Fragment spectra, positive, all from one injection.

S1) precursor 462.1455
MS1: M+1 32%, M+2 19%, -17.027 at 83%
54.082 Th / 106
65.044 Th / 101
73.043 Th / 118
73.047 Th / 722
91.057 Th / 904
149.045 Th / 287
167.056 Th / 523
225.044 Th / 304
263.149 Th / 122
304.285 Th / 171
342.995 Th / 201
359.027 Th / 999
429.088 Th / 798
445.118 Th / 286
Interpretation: Reads as siloxane background ion. (p = 0.95). Eluted at 480 s. Energy setting: 40.

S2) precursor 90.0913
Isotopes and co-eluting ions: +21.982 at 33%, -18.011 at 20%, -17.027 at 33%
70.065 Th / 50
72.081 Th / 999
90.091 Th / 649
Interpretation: The ion is C4H12NO+. Likely class: Organonitrogen compounds. May be an in-source fragment. (p = 1.00). Eluted at 482 s. Energy setting: 40.
Assigned peaks: 90.091: precursor | 72.081: C4H10N+ loss of H2O

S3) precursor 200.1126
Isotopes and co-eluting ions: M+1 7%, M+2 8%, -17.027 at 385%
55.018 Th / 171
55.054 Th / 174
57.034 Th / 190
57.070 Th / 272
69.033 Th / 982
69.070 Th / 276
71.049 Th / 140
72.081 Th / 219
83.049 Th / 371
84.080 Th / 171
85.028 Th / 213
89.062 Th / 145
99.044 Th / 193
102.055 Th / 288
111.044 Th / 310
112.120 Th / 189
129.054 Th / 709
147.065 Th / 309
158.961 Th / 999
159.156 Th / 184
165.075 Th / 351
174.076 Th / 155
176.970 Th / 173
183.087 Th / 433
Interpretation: The ion is C6H18NO6+. Likely class: Organooxygen compounds. (p = 1.00). Eluted at 479 s. Energy setting: 40.
Assigned peaks: 183.087: C6H15O6+ loss of NH3 | 165.075: C6H13O5+ loss of H2O + NH3 | 147.065: C6H11O4+ loss of 2 H2O + NH3 | 129.054: C6H9O3+ loss of H9NO3 | 111.044: C6H7O2+ loss of H11NO4 | 99.044: C5H7O2+ loss of CH11NO4 | 85.028: C4H5O2+ loss of C2H13NO4 | 83.049: C5H7O+ loss of CH11NO5 | 71.049: C4H7O+ loss of C2H11NO5 | 69.070: C5H9+ loss of CH9NO6 | 69.033: C4H5O+ loss of C2H13NO5 | 57.070: C4H9+ loss of C2H9NO6 | 57.034: C3H5O+ loss of C3H13NO5 | 55.054: C4H7+ loss of C2H11NO6 | 55.018: C3H3O+ loss of C3H15NO5

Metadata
Acquired on: Thermo Q Exactive HF-X Orbitrap
Sample: method: data-dependent MS/MS, positive mode; run type: pooled QC; material: Brain; chromatography: HILIC; SeQuant ZIC- pHILIC (150 x 2.1mm,5um)
Data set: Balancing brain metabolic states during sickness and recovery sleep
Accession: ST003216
